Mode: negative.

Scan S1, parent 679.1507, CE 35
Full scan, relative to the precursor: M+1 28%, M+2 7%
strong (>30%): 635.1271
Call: Tentative composition C30H31O18-. A better scan would help confirm this. Eluted at 2930 s.
Peaks: 635.1271: C28H27O17-

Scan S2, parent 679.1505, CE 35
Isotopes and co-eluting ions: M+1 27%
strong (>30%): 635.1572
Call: Tentative composition C30H31O18-. A better scan would help confirm this. Eluted at 2933 s.

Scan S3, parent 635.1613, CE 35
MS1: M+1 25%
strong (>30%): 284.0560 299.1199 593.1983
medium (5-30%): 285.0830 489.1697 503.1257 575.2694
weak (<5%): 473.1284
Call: Tentative composition C29H31O16-. A better scan would help confirm this. Much of the strong signal is not assigned to this ion. Eluted at 2936 s.

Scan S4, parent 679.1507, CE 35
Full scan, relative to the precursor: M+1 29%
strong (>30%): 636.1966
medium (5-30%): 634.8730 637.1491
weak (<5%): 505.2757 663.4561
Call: Tentative composition C30H31O18-. Much of the strong signal is not assigned to this ion. Eluted at 2945 s.

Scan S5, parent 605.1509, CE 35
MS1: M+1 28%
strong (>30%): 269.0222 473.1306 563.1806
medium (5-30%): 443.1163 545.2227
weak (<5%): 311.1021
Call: Tentative composition C28H29O15-. A better scan would help confirm this. Eluted at 2950 s.

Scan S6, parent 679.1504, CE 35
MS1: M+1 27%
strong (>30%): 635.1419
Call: Tentative composition C30H31O18-. A better scan would help confirm this. Much of the strong signal is not assigned to this ion. Eluted at 2965 s.

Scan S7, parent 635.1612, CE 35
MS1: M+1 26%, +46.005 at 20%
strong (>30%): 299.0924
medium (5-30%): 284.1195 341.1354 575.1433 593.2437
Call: Tentative composition C29H31O16-. Eluted at 2967 s.
Peaks: 575.1433: C27H27O14-; 299.0924: C17H15O5-; 284.1195: C21H16O-•

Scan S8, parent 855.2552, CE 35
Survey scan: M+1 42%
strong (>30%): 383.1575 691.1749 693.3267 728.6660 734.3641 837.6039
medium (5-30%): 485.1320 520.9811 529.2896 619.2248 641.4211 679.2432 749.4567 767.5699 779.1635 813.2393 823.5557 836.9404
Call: Tentative composition C38H47O22-. Much of the strong signal is not assigned to this ion. Eluted at 2970 s.

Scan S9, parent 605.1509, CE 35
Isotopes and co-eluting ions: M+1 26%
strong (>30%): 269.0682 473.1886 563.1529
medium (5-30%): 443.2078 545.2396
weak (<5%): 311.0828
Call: Tentative composition C28H29O15-. A better scan would help confirm this. Much of the strong signal is not assigned to this ion. Eluted at 2984 s.

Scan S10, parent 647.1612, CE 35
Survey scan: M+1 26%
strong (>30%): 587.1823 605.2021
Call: Ion formula C30H31O16-; adduct and structure open. A better scan would help confirm this. Eluted at 2987 s.

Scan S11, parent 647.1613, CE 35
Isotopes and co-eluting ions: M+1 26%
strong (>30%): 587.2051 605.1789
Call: Ion formula C30H31O16-; adduct and structure open. A better scan would help confirm this. Much of the strong signal is not assigned to this ion. Eluted at 2988 s.

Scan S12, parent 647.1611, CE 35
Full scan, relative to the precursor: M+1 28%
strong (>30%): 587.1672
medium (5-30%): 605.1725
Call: Ion formula C30H31O16-; adduct and structure open. A better scan would help confirm this. Eluted at 2990 s.

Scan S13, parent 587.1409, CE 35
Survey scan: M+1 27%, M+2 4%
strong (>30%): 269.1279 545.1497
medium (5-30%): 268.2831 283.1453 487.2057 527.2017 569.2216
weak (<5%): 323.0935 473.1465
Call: Tentative composition C28H27O14-. This ion alone may not settle the call. Much of the strong signal is not assigned to this ion. Eluted at 3000 s.

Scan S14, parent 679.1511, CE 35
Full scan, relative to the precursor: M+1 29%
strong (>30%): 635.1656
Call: Tentative composition C30H31O18-. A better scan would help confirm this. Eluted at 3004 s.

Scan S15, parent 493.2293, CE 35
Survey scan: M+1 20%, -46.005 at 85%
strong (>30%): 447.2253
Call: Tentative composition C22H37O12-. Eluted at 3006 s.
Peaks: 447.2253: C21H35O10-

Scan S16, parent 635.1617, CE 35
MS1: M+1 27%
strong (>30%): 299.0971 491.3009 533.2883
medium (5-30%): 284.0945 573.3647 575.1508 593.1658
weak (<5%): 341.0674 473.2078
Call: Tentative composition C29H31O16-. Much of the strong signal is not assigned to this ion. Eluted at 3006 s.

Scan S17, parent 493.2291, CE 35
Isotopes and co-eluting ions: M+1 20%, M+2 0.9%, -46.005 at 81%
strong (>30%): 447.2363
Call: Tentative composition C22H37O12-. A better scan would help confirm this. Much of the strong signal is not assigned to this ion. Eluted at 3006 s.

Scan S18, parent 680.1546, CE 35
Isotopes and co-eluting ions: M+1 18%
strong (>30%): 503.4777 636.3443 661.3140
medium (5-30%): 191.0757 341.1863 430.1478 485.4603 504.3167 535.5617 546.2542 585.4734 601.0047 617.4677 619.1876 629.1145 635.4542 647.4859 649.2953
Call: Tentative composition C30H31O18-. What was isolated is the M+1 isotope of that ion. Eluted at 3007 s.

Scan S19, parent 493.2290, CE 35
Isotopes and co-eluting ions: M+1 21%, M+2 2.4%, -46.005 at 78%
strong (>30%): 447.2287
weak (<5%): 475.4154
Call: Tentative composition C22H37O12-. Eluted at 3008 s.

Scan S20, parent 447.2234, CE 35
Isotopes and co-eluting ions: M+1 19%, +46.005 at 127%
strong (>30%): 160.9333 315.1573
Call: Tentative composition C21H35O10-. This ion alone may not settle the call. Eluted at 3010 s.

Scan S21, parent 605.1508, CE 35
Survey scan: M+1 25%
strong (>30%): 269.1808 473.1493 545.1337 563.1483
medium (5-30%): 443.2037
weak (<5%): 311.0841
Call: Tentative composition C28H29O15-. A better scan would help confirm this. Much of the strong signal is not assigned to this ion. Eluted at 3019 s.

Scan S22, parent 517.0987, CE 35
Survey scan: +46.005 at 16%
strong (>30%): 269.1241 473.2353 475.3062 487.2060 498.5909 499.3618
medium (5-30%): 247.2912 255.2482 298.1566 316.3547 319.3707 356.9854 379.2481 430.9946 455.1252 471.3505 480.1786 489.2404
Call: Tentative composition C24H21O13-. Much of the strong signal is not assigned to this ion. Eluted at 3029 s.

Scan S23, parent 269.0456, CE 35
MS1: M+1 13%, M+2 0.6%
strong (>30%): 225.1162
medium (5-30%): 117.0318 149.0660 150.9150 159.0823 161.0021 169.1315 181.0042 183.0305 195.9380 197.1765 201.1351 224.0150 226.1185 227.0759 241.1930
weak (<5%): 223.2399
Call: Tentative composition C15H9O5-. Much of the strong signal is not assigned to this ion. Eluted at 3030 s.

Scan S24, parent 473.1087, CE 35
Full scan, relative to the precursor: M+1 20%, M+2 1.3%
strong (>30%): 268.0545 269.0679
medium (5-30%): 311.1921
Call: Tentative composition C23H21O11-. May be an in-source fragment. Eluted at 3031 s.
Peaks: 269.0679: C12H13O7-

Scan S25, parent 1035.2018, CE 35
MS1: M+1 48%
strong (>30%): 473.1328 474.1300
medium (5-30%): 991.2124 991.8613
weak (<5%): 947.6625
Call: Tentative composition C48H43O26-. A better scan would help confirm this. Eluted at 3032 s.
Peaks: 991.2124: C47H43O24-; 474.1300: C27H22O8-•

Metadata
Listed for the study as a whole: Petroselinum crispum, blank sample
Mass spectrometer: LTQ-FT (Thermo Fisher Scientific)
This injection: tissue: shoot; cultivar: Paramount; treatment: greenhouse grown
Study: LC-MS analysis of parsley
Repository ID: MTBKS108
